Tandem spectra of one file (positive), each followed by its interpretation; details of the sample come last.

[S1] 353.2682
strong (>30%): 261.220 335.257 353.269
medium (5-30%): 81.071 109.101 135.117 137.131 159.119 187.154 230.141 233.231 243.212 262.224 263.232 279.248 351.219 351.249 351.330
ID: Tentatively the lipid MG 18:3 (C21H36O4, [M+H]+). RT = 322 s.
Assigned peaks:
  81.071 C6H9+
  109.101 C8H13+
  135.117 C10H15+
  137.131 C10H17+
  243.212 C18H27+
  261.220 C18H29O+ (loss of C3H8O3)
  335.257 C21H35O3+ (loss of H2O)
  353.269 precursor

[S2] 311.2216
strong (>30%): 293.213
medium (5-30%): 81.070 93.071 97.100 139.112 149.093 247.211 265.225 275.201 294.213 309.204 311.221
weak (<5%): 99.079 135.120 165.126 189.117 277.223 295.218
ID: Likely formula C18H30O4 ([M+H]+, ion C18H31O4+). RT = 329 s

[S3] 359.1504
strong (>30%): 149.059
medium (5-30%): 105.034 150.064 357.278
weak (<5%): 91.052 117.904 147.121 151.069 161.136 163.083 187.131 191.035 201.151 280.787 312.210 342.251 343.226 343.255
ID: [M+H]+ of C20H22O6; best candidate, uncertain: Triethylene glycol dibenzoate, O=C(OCCOCCOCCOC(=O)c1ccccc1)c1ccccc1. This scan alone may not settle the call. RT = 318 s.
Assigned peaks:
  105.034 C7H5O+
  149.059 C9H9O2+
Chance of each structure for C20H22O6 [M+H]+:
  Triethylene glycol dibenzoate, O=C(OCCOCCOCCOC(=O)c1ccccc1)c1ccccc1, p=63%
  not listed, p=37%

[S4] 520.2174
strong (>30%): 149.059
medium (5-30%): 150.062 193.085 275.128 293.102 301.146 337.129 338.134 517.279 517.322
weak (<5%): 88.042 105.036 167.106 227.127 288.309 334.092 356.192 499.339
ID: Ion formula probably C26H34NO10+. This scan alone may not settle the call. RT = 325 s.
Assigned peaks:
  149.059 C9H9O2+
  167.106 C10H15O2+
  193.085 C11H13O3+
  227.127 C12H19O4+
  275.128 C16H19O4+
  293.102 C15H17O6+
  334.092 C16H16NO7+
  337.129 C17H21O7+

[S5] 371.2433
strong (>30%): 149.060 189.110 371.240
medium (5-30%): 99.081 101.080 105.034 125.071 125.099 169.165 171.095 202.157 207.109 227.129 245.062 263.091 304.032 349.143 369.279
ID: Ion formula probably C20H35O6+. This scan alone may not settle the call. RT = 318 s

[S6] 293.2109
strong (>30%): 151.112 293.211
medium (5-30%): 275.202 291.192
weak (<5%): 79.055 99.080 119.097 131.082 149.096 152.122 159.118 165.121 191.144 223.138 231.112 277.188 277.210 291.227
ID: Likely formula C18H28O3 ([M+H]+, ion C18H29O3+). RT = 330 s.
Assigned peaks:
  79.055 C6H7+
  99.080 C6H11O+
  149.096 C10H13O+
  151.112 C10H15O+
  191.144 C13H19O+
  275.202 C18H27O2+ (loss of H2O)
  293.211 precursor
Chance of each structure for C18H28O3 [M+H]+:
  Mueggelone, CCC=CCC1OC1C=CC1CCCCCCCC(=O)O1, p=15%
  not listed, p=85%

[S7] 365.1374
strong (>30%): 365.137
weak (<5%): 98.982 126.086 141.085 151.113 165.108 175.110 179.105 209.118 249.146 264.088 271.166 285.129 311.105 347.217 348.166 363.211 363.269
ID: Ion formula probably C20H22NaO5+. This scan alone may not settle the call. RT = 323 s

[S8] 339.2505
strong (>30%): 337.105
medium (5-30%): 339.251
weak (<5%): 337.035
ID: Ion formula probably C18H36NaO4+. This scan alone may not settle the call. Some main peaks are unassigned, so the spectrum may be mixed. RT = 320 s

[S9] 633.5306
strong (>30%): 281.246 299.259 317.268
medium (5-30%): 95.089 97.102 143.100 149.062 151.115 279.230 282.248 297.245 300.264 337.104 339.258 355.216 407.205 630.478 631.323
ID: Ion formula probably C36H73O8+. RT = 328 s.
Assigned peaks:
  97.102 C7H13+
  279.230 C18H31O2+
  281.246 C18H33O2+
  299.259 C18H35O3+
  317.268 C18H37O4+

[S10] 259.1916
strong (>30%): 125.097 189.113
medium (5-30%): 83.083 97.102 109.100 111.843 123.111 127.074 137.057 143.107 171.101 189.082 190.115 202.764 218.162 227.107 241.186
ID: Ion formula probably C14H27O4+. RT = 322 s.
Assigned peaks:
  97.102 C7H13+
  109.100 C8H13+
  143.107 C8H15O2+
  171.101 C9H15O3+ (loss of C5H12O)
  189.113 C9H17O4+ (loss of C5H10)

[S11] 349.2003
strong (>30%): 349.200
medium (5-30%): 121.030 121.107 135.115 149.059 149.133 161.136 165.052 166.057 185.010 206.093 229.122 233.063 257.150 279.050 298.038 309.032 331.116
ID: Ion formula probably C20H29O5+. RT = 326 s

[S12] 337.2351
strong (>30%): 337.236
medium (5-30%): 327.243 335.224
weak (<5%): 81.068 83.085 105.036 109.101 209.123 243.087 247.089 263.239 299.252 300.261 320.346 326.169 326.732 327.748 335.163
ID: Ion formula probably C18H34NaO4+. This scan alone may not settle the call. RT = 327 s

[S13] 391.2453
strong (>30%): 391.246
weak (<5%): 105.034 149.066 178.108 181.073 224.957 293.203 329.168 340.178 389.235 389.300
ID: Ion formula probably C21H36NaO5+. This scan alone may not settle the call. RT = 332 s

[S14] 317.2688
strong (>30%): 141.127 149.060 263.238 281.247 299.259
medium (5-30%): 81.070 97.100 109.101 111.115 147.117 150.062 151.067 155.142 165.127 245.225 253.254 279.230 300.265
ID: Composition C18H37O4+; not identified further. RT = 328 s.
Assigned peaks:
  81.070 C6H9+
  97.100 C7H13+
  109.101 C8H13+
  141.127 C9H17O+
  147.117 C11H15+
  165.127 C11H17O+
  245.225 C18H29+ (loss of H8O4)
  253.254 C17H33O+ (loss of CH2O2 + H2O)
  263.238 C18H31O+ (loss of 3 H2O)
  281.247 C18H33O2+ (loss of 2 H2O)
  299.259 C18H35O3+ (loss of H2O)

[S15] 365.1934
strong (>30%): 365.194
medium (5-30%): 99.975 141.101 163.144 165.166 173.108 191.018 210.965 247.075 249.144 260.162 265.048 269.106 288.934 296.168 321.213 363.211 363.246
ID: Ion formula probably C18H30NaO6+. This ion alone may not settle the call. RT = 314 s

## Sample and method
Species: Homo sapiens
Instrument: maXis
Preparation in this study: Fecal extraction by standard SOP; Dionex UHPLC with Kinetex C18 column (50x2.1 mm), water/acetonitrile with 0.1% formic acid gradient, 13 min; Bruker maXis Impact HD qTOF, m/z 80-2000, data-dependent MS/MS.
Material: feces
Dataset: Danone fermentation study
Repository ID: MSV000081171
